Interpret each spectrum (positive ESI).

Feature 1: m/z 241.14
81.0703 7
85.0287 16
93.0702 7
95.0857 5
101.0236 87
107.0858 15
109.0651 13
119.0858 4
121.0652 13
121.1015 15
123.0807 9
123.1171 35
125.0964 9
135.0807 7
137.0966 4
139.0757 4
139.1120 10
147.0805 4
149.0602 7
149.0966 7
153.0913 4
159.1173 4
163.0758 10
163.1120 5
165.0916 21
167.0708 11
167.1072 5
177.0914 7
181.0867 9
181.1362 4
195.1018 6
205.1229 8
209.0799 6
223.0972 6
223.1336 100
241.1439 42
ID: Unknown. Retention 4.4 min.

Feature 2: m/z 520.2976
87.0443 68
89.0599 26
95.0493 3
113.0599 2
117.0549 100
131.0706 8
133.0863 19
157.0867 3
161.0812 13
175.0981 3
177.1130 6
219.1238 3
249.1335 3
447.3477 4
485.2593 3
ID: Low-mass fragments fit 161.0812 C7H13O4+, 133.0863 C6H13O3+, 131.0706 C6H11O3+, 117.0549 C5H9O3+, 89.0599 C4H9O2+, 87.0443 C4H7O2+. Retention 4.5 min.

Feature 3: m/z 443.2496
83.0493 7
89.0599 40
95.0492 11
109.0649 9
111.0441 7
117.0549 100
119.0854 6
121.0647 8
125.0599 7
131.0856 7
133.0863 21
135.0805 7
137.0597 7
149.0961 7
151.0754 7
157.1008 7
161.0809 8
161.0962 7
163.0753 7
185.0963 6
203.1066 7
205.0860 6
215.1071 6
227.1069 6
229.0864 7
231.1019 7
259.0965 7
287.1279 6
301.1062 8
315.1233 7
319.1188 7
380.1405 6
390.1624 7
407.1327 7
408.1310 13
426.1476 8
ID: Low-mass fragments fit 157.1008 C12H13+, 149.0961 C10H13O+, 135.0805 C9H11O+, 133.0863 C6H13O3+, 131.0856 C10H11+, 125.0599 C7H9O2+, 121.0647 C8H9O+, 119.0854 C9H11+, 117.0549 C5H9O3+, 111.0441 C6H7O2+, 109.0649 C7H9O+, 95.0492 C6H7O+, 89.0599 C4H9O2+, 83.0493 C5H7O+. Retention 4.6 min.

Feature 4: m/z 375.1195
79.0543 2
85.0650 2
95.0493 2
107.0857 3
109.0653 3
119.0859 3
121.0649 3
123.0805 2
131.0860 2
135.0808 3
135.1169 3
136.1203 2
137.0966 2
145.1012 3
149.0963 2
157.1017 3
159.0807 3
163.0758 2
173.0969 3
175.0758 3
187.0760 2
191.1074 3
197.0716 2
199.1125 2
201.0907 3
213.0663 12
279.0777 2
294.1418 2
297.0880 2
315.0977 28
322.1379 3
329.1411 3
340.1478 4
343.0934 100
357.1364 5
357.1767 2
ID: Unknown. Retention 4.8 min.

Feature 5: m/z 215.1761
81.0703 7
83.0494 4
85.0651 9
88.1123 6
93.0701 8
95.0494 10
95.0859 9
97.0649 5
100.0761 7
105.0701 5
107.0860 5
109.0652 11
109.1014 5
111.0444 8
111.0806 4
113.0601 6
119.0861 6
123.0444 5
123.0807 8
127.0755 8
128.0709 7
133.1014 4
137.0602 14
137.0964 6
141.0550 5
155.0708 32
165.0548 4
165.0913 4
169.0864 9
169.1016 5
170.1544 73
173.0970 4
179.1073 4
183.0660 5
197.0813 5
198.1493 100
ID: Low-mass fragments fit 170.1544 C10H20NO+, 128.0709 C6H10NO2+, 127.0755 C7H11O2+, 113.0601 C6H9O2+, 109.1014 C8H13+, 107.0860 C8H11+, 100.0761 C5H10NO+, 95.0859 C7H11+, 93.0701 C7H9+, 88.1123 C5H14N+, 85.0651 C5H9O+, 81.0703 C6H9+. Retention 4.8 min.

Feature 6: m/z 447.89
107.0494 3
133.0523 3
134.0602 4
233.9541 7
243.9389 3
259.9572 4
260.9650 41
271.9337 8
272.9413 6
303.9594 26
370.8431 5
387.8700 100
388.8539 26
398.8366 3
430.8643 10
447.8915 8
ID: Reads as inorganic or metal-containing ion. Retention 4.8 min.

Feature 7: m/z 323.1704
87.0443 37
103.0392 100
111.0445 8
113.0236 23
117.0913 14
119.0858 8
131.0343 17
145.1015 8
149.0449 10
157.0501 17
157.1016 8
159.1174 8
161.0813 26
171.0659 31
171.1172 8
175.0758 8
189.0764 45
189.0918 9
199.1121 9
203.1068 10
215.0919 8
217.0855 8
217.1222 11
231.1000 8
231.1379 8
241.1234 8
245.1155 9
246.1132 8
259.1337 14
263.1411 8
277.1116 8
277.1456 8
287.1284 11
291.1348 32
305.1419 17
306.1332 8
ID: Low-mass fragments fit 161.0813 C7H13O4+, 149.0449 C5H9O5+, 131.0343 C5H7O4+, 119.0858 C9H11+, 117.0913 C6H13O2+, 113.0236 C5H5O3+, 111.0445 C6H7O2+, 103.0392 C4H7O3+, 87.0443 C4H7O2+. Retention 4.8 min.

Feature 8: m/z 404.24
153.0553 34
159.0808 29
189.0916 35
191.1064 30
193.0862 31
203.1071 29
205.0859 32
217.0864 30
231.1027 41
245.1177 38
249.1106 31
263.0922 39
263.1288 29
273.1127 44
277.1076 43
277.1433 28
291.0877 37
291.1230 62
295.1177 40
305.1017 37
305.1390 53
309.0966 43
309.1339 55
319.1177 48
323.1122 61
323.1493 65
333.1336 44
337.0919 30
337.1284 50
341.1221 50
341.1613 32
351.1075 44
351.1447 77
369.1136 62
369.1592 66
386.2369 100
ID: Reads as calcium adduct ion (CaC15H39N3O5Na+). Retention 4.9 min.

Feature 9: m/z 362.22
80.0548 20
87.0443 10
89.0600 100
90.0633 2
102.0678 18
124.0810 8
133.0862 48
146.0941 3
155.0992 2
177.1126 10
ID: Low-mass fragments fit 133.0862 C6H13O3+, 89.0600 C4H9O2+, 87.0443 C4H7O2+. Retention 5.0 min.

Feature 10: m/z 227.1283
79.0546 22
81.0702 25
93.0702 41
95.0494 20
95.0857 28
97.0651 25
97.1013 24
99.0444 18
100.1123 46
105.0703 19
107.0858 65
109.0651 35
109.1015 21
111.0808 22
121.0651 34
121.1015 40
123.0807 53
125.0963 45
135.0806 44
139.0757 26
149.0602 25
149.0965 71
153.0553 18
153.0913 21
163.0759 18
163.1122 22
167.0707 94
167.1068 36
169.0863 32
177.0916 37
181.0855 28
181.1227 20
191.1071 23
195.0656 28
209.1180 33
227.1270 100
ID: Low-mass fragments fit 163.1122 C11H15O+, 153.0553 C8H9O3+, 149.0965 C10H13O+, 135.0806 C9H11O+, 125.0963 C8H13O+, 123.0807 C8H11O+, 121.1015 C9H13+, 121.0651 C8H9O+, 111.0808 C7H11O+, 109.1015 C8H13+, 109.0651 C7H9O+, 107.0858 C8H11+, 105.0703 C8H9+, 99.0444 C5H7O2+, 97.1013 C7H13+, 97.0651 C6H9O+, 95.0857 C7H11+, 95.0494 C6H7O+, 93.0702 C7H9+, 81.0702 C6H9+, 79.0546 C6H7+. Retention 5.0 min.

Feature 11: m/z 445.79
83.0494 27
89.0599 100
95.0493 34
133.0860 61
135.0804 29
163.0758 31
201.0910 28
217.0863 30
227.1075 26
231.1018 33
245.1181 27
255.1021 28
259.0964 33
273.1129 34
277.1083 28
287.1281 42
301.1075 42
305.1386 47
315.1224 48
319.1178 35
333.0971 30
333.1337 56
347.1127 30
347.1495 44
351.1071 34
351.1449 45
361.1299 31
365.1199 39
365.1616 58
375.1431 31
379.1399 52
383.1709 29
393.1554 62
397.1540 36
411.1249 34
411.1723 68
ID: Low-mass fragments fit 135.0804 C9H11O+, 133.0860 C6H13O3+, 95.0493 C6H7O+, 89.0599 C4H9O2+, 83.0494 C5H7O+. Retention 5.3 min.

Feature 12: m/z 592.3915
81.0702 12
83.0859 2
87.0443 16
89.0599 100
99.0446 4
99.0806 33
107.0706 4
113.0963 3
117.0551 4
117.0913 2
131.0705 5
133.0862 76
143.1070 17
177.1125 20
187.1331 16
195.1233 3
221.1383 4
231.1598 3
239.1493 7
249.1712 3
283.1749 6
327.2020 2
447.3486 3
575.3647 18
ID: Low-mass fragments fit 143.1070 C8H15O2+, 133.0862 C6H13O3+, 131.0705 C6H11O3+, 99.0806 C6H11O+, 89.0599 C4H9O2+, 87.0443 C4H7O2+, 81.0702 C6H9+. Retention 5.4 min.

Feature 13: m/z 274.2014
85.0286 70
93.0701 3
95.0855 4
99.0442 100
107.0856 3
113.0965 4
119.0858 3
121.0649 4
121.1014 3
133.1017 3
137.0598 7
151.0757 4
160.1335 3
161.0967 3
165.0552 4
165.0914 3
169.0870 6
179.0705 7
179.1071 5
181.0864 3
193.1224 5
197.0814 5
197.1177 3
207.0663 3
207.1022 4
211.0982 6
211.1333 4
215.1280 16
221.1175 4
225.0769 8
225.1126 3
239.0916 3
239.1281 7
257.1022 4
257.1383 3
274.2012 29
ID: Low-mass fragments fit 99.0442 C5H7O2+, 85.0286 C4H5O2+. Retention 5.5 min.

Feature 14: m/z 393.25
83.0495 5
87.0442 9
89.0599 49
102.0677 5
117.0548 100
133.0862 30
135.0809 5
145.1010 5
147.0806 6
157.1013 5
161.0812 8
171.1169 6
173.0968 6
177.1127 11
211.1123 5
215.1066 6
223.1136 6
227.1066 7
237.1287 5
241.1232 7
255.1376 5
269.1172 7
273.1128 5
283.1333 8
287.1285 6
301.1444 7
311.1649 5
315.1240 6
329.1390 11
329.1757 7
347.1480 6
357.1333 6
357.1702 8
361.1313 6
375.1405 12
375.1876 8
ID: Low-mass fragments fit 171.1169 C13H15+, 161.0812 C7H13O4+, 157.1013 C12H13+, 133.0862 C6H13O3+, 117.0548 C5H9O3+, 89.0599 C4H9O2+, 87.0442 C4H7O2+. Retention 5.6 min.

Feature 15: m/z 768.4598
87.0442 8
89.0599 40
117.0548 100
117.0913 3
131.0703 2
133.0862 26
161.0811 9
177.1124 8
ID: Low-mass fragments fit 133.0862 C6H13O3+, 117.0548 C5H9O3+, 89.0599 C4H9O2+, 87.0442 C4H7O2+. Retention 5.6 min.

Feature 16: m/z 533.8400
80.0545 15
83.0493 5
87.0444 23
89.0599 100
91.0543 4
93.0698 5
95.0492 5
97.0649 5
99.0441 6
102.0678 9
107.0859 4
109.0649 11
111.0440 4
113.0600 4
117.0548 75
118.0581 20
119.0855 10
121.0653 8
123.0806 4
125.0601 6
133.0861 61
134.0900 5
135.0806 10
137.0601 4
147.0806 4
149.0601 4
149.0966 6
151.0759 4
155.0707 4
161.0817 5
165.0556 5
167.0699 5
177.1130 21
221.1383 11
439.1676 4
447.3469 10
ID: Low-mass fragments fit 149.0966 C10H13O+, 135.0806 C9H11O+, 133.0861 C6H13O3+, 125.0601 C7H9O2+, 121.0653 C8H9O+, 119.0855 C9H11+, 117.0548 C5H9O3+, 109.0649 C7H9O+, 99.0441 C5H7O2+, 95.0492 C6H7O+, 93.0698 C7H9+, 89.0599 C4H9O2+, 87.0444 C4H7O2+. Retention 5.6 min.

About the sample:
Source given for the study: environmental samples
Mass spectrometer: Q Exactive
This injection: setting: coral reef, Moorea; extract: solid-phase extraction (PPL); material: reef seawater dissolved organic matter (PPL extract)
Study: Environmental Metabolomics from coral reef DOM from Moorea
